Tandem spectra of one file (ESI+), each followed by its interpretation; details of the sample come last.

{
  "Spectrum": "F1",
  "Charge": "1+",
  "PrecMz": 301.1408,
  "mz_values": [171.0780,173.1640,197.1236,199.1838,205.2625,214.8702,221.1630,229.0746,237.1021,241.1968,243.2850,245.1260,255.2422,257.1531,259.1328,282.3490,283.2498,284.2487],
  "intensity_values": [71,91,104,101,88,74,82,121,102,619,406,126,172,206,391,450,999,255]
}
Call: Tentative composition C16H22NaO4+. Much of the strong signal is not assigned to this ion. Retention 80.5 min.

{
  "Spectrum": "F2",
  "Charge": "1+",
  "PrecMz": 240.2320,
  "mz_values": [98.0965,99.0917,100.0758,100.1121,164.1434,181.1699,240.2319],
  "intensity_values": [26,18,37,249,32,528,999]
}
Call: Tentative composition C15H30NO+. Retention 82.4 min.

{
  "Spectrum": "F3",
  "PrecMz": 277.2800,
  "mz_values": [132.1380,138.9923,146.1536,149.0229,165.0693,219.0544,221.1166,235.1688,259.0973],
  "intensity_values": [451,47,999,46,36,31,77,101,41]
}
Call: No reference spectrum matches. Formula: undetermined. Retention 80.8 min.

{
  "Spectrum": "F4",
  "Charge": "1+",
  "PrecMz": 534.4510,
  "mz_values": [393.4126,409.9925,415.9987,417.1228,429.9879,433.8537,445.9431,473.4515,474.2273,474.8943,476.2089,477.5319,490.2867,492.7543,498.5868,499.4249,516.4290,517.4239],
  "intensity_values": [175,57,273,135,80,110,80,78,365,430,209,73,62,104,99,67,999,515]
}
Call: Tentative composition C33H60NO4+. Retention 79.6 min.

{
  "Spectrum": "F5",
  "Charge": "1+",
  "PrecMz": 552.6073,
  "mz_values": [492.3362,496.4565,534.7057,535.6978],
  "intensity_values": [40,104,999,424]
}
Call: Tentative composition C37H78NO+. Retention 81.7 min.

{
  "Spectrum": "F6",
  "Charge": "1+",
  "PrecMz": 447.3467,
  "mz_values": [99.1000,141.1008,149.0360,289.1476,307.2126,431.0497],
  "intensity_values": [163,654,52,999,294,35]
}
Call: Tentative composition C28H47O4+. This scan alone may not settle the call. Much of the strong signal is not assigned to this ion. Retention 81.2 min.

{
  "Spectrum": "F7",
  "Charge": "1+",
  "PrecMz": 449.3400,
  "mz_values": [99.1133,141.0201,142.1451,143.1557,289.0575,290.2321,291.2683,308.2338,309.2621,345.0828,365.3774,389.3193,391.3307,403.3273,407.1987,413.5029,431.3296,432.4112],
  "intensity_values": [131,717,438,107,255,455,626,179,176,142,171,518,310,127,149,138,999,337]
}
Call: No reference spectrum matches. Formula: undetermined. Losses from the precursor: H2O to 431.3296, C2H4O2 to 389.3193. Retention 81.9 min.

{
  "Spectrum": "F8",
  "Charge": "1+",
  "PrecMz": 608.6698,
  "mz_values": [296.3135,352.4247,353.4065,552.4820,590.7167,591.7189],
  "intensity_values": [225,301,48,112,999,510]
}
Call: Tentative composition C41H86NO+. Retention 82.3 min.

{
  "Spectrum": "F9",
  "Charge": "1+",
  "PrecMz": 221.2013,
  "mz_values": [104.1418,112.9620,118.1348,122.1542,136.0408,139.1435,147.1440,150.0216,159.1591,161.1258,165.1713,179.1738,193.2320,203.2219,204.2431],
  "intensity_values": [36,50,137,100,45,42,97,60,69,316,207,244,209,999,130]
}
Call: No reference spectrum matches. Formula: undetermined. Retention 82.0 min.

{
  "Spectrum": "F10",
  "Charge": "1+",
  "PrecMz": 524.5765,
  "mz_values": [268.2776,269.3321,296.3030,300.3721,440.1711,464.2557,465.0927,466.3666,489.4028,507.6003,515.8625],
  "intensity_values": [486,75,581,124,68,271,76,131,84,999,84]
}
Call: Tentative composition C35H74NO+. Retention 82.5 min.

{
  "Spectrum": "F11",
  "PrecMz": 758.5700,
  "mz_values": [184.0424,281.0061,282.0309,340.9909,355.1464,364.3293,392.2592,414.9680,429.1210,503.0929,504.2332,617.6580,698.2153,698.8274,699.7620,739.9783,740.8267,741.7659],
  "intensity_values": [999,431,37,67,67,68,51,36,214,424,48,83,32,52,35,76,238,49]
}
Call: Tentative composition C42H81NO8P+. Retention 81.4 min.

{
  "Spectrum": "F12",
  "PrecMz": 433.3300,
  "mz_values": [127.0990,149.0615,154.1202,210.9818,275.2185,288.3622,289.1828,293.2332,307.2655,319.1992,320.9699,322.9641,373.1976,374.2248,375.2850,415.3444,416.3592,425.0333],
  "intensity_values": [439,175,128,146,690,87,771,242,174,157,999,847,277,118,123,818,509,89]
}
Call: Tentative composition C27H45O4+. Much of the strong signal is not assigned to this ion. Retention 81.9 min.

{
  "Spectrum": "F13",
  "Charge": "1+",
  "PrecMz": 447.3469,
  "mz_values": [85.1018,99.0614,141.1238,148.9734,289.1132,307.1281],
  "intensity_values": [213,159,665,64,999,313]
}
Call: Tentative composition C28H47O4+. Much of the strong signal is not assigned to this ion. Retention 80.1 min.

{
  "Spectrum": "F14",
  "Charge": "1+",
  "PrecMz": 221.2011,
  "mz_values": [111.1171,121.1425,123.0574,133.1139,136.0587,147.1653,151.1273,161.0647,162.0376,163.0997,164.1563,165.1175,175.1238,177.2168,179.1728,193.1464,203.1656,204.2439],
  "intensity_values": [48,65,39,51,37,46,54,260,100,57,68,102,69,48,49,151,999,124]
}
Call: Tentative composition C14H25N2+. Retention 80.0 min.
Peaks: 111.1171 C8H15+ | 203.1656 C14H21N+•

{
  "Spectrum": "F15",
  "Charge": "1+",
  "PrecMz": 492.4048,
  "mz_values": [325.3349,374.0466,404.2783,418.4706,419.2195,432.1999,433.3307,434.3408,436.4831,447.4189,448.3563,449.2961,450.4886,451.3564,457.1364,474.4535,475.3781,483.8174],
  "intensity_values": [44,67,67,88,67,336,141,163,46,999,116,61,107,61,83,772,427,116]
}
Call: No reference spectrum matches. Formula: undetermined. Losses from the precursor: NH3 to 475.3781, C3H9N to 433.3307. Retention 79.9 min.

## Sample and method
Sample origin: Homo sapiens
Instrument: LTQ Orbitrap Velos
Preparation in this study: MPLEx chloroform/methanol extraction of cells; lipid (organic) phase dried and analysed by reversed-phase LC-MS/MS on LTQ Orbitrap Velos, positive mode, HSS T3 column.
Time: 0 h
Method: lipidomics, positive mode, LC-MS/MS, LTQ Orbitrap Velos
Extract: MPLEx chloroform/methanol, lipid phase
Treatment: icMERS-CoV infection
Material: primary human airway epithelial cells
Data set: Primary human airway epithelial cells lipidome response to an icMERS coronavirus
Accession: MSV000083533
